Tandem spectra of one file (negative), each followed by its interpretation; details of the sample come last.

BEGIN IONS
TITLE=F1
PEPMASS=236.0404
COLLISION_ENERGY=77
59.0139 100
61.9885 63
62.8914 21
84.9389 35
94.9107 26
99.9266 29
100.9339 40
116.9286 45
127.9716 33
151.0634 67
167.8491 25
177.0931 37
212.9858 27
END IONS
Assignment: Likely inorganic or metal-containing ion. (p = 0.65) The spectrum may be mixed. Observed at 11.6 min.

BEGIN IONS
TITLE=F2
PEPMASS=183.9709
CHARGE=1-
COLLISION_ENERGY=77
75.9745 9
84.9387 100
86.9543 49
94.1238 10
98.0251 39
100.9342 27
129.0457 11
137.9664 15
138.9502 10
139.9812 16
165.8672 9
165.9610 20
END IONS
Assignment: Likely inorganic or metal-containing ion. (p = 0.80). Observed at 11.5 min.

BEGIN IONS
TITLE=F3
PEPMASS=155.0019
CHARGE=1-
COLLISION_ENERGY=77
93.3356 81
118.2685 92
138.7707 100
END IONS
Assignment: Best ion formula, uncertain: C3H7O5S-. A better scan would help confirm this. Much of the strong signal is not assigned to this ion. Observed at 11.6 min.

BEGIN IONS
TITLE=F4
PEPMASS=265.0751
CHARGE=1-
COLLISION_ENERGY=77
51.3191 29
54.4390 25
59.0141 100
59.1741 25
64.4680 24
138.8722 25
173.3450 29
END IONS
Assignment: Best ion formula, uncertain: C10H17O6S-. A better scan would help confirm this. Much of the strong signal is not assigned to this ion. Observed at 11.5 min.

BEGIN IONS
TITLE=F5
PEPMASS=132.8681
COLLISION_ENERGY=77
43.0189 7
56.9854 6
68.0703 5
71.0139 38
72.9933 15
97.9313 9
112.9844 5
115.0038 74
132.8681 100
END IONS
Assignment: No annotation. The spectrum may be mixed. Observed at 11.5 min.

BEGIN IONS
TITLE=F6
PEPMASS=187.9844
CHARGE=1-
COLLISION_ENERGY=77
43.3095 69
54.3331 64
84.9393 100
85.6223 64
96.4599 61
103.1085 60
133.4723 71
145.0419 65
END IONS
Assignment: Likely inorganic or metal-containing ion. A better scan would help confirm this. (p = 0.78). Observed at 11.6 min.

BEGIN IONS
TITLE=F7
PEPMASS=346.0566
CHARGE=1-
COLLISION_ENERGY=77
75.6325 6
78.2716 7
78.9591 100 O3P- metaphosphate
96.9698 18 H2O4P- dihydrogen phosphate
134.0479 9 C5H4N5- deprotonated adenine
END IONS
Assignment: [M-H]- of C10H14N5O7P, probably adenosine 5'-monophosphate, Nc1ncnc2c1ncn2C1OC(COP(=O)(O)O)C(O)C1O. (p = 0.86). Observed at 11.6 min.
Candidates for C10H14N5O7P [M-H]-, with the chance of each: adenosine 5'-monophosphate, Nc1ncnc2c1ncn2C1OC(COP(=O)(O)O)C(O)C1O 86%; other 14%

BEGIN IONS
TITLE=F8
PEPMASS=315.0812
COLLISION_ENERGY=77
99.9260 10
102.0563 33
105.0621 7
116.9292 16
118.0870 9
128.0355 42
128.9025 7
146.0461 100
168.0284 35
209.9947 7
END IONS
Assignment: Unassigned. Observed at 11.5 min.

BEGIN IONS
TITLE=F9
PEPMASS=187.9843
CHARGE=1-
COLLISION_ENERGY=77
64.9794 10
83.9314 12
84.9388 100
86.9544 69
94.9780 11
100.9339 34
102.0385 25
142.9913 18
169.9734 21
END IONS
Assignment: Likely inorganic or metal-containing ion. (p = 0.80). Observed at 11.5 min.

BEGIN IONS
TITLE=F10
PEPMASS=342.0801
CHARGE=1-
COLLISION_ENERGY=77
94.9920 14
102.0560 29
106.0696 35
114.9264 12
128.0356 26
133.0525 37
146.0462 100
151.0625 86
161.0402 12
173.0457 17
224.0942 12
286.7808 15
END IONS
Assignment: No confident match or formula. Observed at 11.5 min.

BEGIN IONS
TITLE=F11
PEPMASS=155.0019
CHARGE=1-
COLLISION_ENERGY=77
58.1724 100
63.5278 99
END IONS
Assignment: Best ion formula, uncertain: C3H7O5S-. A better scan would help confirm this. Much of the strong signal is not assigned to this ion. Observed at 11.5 min.

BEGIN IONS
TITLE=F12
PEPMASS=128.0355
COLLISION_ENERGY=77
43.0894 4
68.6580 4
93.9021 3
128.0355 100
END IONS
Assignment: The ion is C5H6NO3-. A better scan would help confirm this. Observed at 11.5 min.

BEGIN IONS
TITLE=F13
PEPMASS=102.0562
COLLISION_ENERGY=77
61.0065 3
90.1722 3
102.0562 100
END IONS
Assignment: The ion is C4H8NO2-. A better scan would help confirm this. Observed at 11.5 min.

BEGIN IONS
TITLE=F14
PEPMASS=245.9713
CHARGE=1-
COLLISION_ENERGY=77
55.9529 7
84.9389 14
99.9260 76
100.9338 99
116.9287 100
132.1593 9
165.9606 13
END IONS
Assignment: Likely inorganic or metal-containing ion. (p = 0.80). Observed at 11.5 min.

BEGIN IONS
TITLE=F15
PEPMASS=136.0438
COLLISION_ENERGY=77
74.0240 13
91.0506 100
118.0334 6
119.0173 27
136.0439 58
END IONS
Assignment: Best ion formula, uncertain: C4H10NO2S-. Much of the strong signal is not assigned to this ion. Observed at 11.6 min.

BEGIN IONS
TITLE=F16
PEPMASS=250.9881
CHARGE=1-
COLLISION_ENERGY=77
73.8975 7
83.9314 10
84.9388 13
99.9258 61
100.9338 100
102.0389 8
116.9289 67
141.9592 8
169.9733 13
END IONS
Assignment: Likely inorganic or metal-containing ion. (p = 0.80). Observed at 11.5 min.

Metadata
Species: Escherichia coli
MS platform: Thermo Orbitrap Exploris 240
Strain: clinical isolate
Time: 4 h
Material: bacterial cell pellet
Dose: 4x MIC
Data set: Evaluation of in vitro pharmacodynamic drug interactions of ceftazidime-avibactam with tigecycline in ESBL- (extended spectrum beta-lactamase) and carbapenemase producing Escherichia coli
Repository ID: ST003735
